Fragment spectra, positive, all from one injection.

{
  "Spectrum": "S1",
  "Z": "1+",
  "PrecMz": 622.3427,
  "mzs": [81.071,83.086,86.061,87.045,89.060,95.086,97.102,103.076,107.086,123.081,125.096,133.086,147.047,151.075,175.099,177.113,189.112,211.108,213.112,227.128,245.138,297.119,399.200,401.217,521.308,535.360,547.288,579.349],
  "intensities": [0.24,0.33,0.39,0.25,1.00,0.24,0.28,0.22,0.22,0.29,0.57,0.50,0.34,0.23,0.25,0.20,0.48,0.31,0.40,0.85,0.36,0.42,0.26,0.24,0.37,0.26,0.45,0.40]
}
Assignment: Low-mass fragments fit 125.096 C8H13O+, 123.081 C8H11O+, 107.086 C8H11+, 103.076 C5H11O2+, 97.102 C7H13+, 95.086 C7H11+, 89.060 C4H9O2+, 87.045 C4H7O2+, 86.061 C4H8NO+, 83.086 C6H11+, 81.071 C6H9+. Possible markers: 89.060 (polyethylene glycol unit). Eluted at 4.3 min.

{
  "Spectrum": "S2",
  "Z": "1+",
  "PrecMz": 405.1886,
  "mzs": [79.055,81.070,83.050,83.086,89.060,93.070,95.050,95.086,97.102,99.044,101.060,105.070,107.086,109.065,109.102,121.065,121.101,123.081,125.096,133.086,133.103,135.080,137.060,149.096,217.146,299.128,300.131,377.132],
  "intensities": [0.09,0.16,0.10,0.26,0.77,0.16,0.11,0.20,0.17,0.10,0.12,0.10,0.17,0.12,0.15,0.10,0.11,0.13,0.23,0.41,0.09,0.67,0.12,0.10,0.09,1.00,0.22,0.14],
  "ann": ["C6H7+","C6H9+","C5H7O+","C6H11+","C4H9O2+","C7H9+","C6H7O+","C7H11+","C7H13+","C5H7O2+","C5H9O2+","C8H9+","C8H11+","C7H9O+","C8H13+","C8H9O+","C9H13+","C8H11O+","C8H13O+","","","","C8H9O2+","C10H13O+","","C18H19O4+","",""]
}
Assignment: Tentative composition C20H30NaO7+. Estimated probability 0.74. Eluted at 4.3 min.

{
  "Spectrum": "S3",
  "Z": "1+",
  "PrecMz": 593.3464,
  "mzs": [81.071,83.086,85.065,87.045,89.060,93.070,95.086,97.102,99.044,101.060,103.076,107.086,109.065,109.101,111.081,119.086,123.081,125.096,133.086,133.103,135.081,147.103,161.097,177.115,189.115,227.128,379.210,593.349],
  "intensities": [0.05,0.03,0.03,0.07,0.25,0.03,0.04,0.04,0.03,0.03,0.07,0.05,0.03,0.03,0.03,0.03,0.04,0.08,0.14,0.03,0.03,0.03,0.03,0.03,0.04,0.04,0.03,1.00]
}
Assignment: Low-mass fragments fit 125.096 C8H13O+, 123.081 C8H11O+, 119.086 C9H11+, 111.081 C7H11O+, 109.101 C8H13+, 109.065 C7H9O+, 107.086 C8H11+, 103.076 C5H11O2+, 101.060 C5H9O2+, 99.044 C5H7O2+, 97.102 C7H13+, 95.086 C7H11+, 93.070 C7H9+, 89.060 C4H9O2+, 87.045 C4H7O2+, 85.065 C5H9O+, 83.086 C6H11+, 81.071 C6H9+. Possible markers: 89.060 (polyethylene glycol unit). Eluted at 4.3 min.

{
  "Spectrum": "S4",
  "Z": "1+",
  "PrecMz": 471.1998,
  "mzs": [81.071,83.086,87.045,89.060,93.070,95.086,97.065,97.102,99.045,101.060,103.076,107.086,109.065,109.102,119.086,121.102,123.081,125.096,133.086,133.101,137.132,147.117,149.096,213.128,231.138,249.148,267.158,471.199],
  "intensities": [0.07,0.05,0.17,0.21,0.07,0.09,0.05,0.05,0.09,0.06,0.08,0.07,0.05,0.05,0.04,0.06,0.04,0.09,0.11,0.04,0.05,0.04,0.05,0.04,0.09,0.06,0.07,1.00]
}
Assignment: Low-mass fragments fit 149.096 C10H13O+, 147.117 C11H15+, 137.132 C10H17+, 125.096 C8H13O+, 123.081 C8H11O+, 121.102 C9H13+, 119.086 C9H11+, 109.102 C8H13+, 109.065 C7H9O+, 107.086 C8H11+, 103.076 C5H11O2+, 101.060 C5H9O2+, 99.045 C5H7O2+, 97.102 C7H13+, 97.065 C6H9O+, 95.086 C7H11+, 93.070 C7H9+, 89.060 C4H9O2+, 87.045 C4H7O2+, 83.086 C6H11+, 81.071 C6H9+. Possible markers: 89.060 (polyethylene glycol unit). Formula candidates: C26H31O8+ (96% of fragment height). Eluted at 4.3 min.

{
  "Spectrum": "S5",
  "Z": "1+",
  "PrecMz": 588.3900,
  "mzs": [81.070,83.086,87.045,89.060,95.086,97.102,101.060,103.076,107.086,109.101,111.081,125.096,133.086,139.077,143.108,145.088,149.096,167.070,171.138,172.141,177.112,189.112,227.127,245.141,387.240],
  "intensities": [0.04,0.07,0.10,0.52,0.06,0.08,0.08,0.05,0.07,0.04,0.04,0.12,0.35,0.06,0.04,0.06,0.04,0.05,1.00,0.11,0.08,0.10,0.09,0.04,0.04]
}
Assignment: Formula candidates: C34H54NO7+ (88% of fragment height). If C34H54NO7+: fragments: 387.240 C20H35O7+, 227.127 C12H19O4+, 189.112 C9H17O4+, 171.138 C10H19O2+, 167.070 C9H11O3+, 149.096 C10H13O+, 143.108 C8H15O2+, 125.096 C8H13O+, 111.081 C7H11O+, 109.101 C8H13+, 107.086 C8H11+, 103.076 C5H11O2+, 101.060 C5H9O2+, 97.102 C7H13+, 95.086 C7H11+, 87.045 C4H7O2+, 83.086 C6H11+, 81.070 C6H9+. Eluted at 4.3 min.

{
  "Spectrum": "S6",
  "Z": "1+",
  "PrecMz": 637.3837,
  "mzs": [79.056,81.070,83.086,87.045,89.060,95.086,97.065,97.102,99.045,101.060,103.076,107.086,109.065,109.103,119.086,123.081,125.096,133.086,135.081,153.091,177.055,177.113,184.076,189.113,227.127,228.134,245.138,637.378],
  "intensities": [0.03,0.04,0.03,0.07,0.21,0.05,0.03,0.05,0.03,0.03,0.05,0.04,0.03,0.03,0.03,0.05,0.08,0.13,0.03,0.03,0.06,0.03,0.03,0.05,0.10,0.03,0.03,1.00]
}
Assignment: Low-mass fragments fit 125.096 C8H13O+, 123.081 C8H11O+, 119.086 C9H11+, 109.065 C7H9O+, 107.086 C8H11+, 103.076 C5H11O2+, 101.060 C5H9O2+, 99.045 C5H7O2+, 97.102 C7H13+, 97.065 C6H9O+, 95.086 C7H11+, 89.060 C4H9O2+, 87.045 C4H7O2+, 83.086 C6H11+, 81.070 C6H9+. Possible markers: 89.060 (polyethylene glycol unit). Eluted at 4.3 min.

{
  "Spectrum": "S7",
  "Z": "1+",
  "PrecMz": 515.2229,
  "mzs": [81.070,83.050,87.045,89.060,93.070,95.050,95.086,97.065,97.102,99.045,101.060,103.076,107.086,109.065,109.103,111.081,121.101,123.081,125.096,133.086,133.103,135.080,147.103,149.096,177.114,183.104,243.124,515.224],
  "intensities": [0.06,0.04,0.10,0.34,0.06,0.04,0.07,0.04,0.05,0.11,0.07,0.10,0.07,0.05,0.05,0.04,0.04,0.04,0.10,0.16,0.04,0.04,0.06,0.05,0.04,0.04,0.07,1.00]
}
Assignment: Formula candidates: C23H35N2O11+ (88% of fragment height). If C23H35N2O11+: fragment formulas: 243.124 C12H19O5+, 149.096 C10H13O+, 125.096 C8H13O+, 123.081 C8H11O+, 121.101 C9H13+, 111.081 C7H11O+, 109.065 C7H9O+, 107.086 C8H11+, 103.076 C5H11O2+, 101.060 C5H9O2+, 99.045 C5H7O2+, 97.102 C7H13+, 97.065 C6H9O+, 95.086 C7H11+, 95.050 C6H7O+, 93.070 C7H9+, 89.060 C4H9O2+, 87.045 C4H7O2+, 83.050 C5H7O+, 81.070 C6H9+. Eluted at 4.3 min.

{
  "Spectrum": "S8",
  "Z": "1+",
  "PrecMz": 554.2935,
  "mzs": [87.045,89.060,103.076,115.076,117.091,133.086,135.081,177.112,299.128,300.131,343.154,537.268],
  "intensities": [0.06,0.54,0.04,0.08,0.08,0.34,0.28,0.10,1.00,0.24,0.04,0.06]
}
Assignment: Low-mass fragments fit 117.091 C6H13O2+, 115.076 C6H11O2+, 89.060 C4H9O2+, 87.045 C4H7O2+. Possible markers: 89.060 (polyethylene glycol unit). Eluted at 4.4 min.

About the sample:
Source given for the study: environmental samples
Instrument: Q Exactive
Preparation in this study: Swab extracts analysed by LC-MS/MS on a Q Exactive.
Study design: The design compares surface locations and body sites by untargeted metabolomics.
Material: car surface swab
Area: back
Project: MS Human habitat Group 3
Keywords: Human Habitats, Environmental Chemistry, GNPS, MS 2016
